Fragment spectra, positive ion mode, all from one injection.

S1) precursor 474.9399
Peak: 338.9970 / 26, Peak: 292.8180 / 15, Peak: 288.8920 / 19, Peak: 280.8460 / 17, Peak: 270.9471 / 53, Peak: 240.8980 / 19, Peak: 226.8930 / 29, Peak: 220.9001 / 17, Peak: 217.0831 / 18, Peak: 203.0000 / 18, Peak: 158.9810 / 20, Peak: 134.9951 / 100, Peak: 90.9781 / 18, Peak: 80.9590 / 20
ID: Reads as inorganic or metal-containing ion. It comes off at 7.7 min.

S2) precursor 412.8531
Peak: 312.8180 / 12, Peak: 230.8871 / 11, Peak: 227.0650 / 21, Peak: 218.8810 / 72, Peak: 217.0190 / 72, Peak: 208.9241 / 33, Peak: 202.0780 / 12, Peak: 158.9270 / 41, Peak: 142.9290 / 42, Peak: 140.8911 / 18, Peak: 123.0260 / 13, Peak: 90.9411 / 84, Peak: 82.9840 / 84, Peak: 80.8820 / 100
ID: Reads as inorganic or metal-containing ion. It comes off at 7.7 min.

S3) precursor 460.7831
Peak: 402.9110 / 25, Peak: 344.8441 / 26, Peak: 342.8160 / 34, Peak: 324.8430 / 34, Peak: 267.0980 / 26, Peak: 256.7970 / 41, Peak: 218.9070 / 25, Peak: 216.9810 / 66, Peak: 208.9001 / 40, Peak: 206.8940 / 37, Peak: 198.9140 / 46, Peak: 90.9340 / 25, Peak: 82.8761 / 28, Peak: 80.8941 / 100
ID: Reads as inorganic or metal-containing ion. It comes off at 7.7 min.

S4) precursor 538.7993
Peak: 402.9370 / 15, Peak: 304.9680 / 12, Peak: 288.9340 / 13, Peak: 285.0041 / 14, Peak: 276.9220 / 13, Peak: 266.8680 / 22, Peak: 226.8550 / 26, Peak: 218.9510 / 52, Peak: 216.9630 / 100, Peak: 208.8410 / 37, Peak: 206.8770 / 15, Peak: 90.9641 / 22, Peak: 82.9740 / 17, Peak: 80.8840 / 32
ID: Reads as inorganic or metal-containing ion. It comes off at 7.7 min.

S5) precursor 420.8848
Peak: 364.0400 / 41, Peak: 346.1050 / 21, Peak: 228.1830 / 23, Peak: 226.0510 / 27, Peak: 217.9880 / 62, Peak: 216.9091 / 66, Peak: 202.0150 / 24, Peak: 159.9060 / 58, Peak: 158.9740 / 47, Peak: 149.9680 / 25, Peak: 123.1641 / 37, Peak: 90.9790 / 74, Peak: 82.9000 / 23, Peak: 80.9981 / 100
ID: Reads as inorganic or metal-containing ion. A better scan would help confirm this. It comes off at 7.7 min.

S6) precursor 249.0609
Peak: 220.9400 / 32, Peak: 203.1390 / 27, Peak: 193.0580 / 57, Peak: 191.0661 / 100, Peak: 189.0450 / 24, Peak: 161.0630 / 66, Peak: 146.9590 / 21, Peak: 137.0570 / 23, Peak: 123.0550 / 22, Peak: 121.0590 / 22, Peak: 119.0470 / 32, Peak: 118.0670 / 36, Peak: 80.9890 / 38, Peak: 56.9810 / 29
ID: Not annotated. It comes off at 7.7 min.

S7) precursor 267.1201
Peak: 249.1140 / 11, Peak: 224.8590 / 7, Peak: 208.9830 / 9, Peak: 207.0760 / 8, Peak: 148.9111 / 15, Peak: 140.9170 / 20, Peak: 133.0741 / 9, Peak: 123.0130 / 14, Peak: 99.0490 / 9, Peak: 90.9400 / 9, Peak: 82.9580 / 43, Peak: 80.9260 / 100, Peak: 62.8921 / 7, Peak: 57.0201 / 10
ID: Ion formula probably C12H20NaO5+. The call may need more than this one scan. Some main peaks are unassigned, so the spectrum may be mixed. It comes off at 7.7 min.

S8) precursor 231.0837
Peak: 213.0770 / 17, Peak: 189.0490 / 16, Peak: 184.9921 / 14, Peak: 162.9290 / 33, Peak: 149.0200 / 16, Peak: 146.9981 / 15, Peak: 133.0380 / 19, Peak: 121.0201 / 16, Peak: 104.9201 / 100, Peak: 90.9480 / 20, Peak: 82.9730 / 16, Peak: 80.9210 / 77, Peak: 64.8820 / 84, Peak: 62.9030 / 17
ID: No confident match or formula. It comes off at 7.7 min.

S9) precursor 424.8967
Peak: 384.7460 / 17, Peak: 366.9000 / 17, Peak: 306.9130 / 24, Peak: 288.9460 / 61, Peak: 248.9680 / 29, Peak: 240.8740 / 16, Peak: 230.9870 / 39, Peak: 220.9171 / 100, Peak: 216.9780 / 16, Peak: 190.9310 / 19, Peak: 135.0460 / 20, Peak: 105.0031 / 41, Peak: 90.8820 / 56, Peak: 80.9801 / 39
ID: Reads as inorganic or metal-containing ion. It comes off at 7.6 min.

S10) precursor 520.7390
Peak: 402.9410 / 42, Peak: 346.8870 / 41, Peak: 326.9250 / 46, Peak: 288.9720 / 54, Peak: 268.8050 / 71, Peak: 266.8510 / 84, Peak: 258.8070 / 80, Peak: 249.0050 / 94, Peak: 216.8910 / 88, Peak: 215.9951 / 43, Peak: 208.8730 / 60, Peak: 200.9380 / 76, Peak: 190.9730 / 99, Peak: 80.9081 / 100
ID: Reads as inorganic or metal-containing ion. It comes off at 7.7 min.

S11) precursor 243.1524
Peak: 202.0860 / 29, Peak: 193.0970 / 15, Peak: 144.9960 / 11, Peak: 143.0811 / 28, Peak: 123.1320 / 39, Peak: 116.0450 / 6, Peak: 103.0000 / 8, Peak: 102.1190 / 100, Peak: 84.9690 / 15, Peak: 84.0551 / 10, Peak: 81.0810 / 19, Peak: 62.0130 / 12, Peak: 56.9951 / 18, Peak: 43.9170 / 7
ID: Not annotated. It comes off at 7.7 min.

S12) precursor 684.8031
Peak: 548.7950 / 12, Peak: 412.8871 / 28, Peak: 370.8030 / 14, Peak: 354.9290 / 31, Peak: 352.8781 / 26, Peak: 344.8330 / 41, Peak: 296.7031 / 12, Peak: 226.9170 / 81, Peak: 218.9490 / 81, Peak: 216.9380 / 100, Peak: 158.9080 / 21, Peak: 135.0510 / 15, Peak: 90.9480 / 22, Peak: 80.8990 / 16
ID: Reads as inorganic or metal-containing ion. It comes off at 7.6 min.

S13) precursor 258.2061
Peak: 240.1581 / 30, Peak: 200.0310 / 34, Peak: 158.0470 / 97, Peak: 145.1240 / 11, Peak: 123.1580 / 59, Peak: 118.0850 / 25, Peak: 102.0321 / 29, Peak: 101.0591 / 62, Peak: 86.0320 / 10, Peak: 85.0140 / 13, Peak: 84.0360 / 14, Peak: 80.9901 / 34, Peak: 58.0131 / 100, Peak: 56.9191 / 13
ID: Ion formula probably C14H28NO3+. Some main peaks are unassigned, so the spectrum may be mixed. It comes off at 7.6 min.

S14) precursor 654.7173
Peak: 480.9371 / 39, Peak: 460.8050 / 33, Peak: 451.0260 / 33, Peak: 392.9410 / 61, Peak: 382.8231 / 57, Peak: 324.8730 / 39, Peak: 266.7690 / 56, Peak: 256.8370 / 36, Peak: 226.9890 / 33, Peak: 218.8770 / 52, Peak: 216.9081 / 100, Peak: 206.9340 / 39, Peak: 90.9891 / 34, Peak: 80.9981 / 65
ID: Reads as inorganic or metal-containing ion. It comes off at 7.7 min.

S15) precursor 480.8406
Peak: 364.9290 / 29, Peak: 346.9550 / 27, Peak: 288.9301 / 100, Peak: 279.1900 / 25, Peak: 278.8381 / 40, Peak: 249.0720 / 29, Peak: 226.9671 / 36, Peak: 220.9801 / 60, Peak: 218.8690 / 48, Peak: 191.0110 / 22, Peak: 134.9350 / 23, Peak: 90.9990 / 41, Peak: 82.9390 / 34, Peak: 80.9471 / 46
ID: Reads as inorganic or metal-containing ion. It comes off at 7.7 min.

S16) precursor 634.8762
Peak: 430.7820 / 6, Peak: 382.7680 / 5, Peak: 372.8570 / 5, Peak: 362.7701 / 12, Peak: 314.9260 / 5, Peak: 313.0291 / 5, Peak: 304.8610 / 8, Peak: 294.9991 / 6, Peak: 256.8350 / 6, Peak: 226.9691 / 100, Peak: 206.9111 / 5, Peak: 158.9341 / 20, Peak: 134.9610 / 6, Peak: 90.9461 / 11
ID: Reads as inorganic or metal-containing ion. It comes off at 7.7 min.

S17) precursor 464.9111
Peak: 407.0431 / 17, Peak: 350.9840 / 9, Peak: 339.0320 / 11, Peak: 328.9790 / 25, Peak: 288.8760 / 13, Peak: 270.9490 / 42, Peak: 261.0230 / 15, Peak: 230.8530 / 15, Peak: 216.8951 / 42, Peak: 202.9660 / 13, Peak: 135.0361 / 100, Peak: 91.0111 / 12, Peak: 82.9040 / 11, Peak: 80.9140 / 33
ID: Reads as inorganic or metal-containing ion. It comes off at 7.7 min.

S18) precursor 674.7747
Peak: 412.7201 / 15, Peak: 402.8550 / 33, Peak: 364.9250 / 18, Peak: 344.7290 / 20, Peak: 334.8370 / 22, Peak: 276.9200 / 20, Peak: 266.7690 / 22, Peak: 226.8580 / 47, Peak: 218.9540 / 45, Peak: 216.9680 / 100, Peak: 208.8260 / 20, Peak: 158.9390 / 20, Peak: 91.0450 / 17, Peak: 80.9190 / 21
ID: Reads as inorganic or metal-containing ion. It comes off at 7.7 min.

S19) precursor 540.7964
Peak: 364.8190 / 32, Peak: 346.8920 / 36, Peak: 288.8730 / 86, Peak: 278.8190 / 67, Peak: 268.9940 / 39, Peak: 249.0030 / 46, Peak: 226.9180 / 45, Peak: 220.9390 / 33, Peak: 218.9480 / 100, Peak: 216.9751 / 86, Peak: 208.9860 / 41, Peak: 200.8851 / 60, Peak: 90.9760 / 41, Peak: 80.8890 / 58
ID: Reads as inorganic or metal-containing ion. It comes off at 7.7 min.

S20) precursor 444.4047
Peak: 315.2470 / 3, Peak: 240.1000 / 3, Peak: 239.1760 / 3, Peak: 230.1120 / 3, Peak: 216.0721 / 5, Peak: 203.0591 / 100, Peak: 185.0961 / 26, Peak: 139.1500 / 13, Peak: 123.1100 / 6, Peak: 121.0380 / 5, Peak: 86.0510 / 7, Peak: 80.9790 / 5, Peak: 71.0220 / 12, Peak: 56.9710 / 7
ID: Ion formula C26H54NO4+; adduct and structure open. A better scan would help confirm this. It comes off at 7.7 min.

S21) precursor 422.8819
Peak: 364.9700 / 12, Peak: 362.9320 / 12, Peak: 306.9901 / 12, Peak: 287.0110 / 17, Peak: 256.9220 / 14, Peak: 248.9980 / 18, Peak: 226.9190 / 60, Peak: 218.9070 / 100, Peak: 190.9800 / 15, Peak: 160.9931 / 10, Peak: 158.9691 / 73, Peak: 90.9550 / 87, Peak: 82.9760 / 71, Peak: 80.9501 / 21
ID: Reads as inorganic or metal-containing ion. It comes off at 7.7 min.

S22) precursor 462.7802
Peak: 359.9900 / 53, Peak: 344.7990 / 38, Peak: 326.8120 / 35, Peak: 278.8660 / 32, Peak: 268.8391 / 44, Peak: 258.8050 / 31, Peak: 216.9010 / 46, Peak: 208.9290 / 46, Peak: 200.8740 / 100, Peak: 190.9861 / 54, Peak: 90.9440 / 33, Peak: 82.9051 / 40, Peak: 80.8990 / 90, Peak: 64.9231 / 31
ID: Reads as inorganic or metal-containing ion. It comes off at 7.7 min.

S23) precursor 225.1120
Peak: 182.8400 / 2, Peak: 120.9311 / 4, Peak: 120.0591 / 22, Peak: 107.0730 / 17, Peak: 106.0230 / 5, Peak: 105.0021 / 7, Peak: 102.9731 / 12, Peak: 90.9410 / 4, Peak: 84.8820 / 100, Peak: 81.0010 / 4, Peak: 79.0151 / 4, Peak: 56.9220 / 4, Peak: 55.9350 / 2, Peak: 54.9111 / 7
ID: Ion formula C12H17O4+; adduct and structure open. A better scan would help confirm this. Some main peaks are unassigned, so the spectrum may be mixed. It comes off at 7.7 min.

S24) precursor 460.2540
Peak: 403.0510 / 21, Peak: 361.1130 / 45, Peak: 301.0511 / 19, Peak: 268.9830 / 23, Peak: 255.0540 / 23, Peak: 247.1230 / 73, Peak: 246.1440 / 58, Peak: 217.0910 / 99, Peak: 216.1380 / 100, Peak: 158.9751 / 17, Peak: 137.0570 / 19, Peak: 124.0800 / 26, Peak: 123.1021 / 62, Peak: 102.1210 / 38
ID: Ion formula probably C22H38NO9+. A better scan would help confirm this. Some main peaks are unassigned, so the spectrum may be mixed. It comes off at 7.7 min.

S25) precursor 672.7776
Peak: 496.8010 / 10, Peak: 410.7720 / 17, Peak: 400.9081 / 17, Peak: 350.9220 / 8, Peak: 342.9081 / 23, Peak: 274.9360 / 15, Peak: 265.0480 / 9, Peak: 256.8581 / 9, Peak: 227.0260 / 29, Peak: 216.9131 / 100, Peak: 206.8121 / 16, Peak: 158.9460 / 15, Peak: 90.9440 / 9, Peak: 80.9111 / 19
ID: Reads as inorganic or metal-containing ion. It comes off at 7.7 min.

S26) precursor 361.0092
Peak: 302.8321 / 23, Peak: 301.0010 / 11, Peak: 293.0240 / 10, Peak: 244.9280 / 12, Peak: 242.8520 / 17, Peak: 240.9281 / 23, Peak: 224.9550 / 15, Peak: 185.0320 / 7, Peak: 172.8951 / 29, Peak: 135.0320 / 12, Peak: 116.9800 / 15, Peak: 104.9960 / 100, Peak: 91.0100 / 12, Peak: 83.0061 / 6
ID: Reads as inorganic or metal-containing ion. A better scan would help confirm this. It comes off at 7.7 min.

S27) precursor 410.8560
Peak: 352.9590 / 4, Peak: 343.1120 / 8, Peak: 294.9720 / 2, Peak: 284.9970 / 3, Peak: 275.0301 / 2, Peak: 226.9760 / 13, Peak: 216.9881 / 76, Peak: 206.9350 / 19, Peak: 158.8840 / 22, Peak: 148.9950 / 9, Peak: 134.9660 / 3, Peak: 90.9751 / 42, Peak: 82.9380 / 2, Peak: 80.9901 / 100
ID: Reads as inorganic or metal-containing ion. A better scan would help confirm this. It comes off at 7.7 min.

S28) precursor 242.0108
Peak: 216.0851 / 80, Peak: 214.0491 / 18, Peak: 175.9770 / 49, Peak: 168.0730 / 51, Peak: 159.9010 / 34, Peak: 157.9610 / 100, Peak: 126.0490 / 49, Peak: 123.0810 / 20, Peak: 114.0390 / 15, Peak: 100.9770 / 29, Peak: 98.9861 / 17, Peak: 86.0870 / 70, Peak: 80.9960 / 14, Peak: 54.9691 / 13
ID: Not annotated. It comes off at 7.7 min.

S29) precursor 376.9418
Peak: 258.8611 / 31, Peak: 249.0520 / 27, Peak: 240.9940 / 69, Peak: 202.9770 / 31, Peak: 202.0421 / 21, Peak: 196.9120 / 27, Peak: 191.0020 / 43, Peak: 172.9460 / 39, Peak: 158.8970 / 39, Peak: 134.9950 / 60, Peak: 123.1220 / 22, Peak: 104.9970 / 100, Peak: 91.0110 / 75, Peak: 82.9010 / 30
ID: Reads as inorganic or metal-containing ion. A better scan would help confirm this. It comes off at 7.7 min.

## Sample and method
Sample origin: Homo sapiens
Mass spectrometer: Orbitrap Eclipse
Preparation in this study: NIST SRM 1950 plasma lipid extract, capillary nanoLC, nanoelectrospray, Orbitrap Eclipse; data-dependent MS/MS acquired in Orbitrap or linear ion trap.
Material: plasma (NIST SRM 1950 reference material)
Method: MS/MS in quadrupole linear ion trap
Title: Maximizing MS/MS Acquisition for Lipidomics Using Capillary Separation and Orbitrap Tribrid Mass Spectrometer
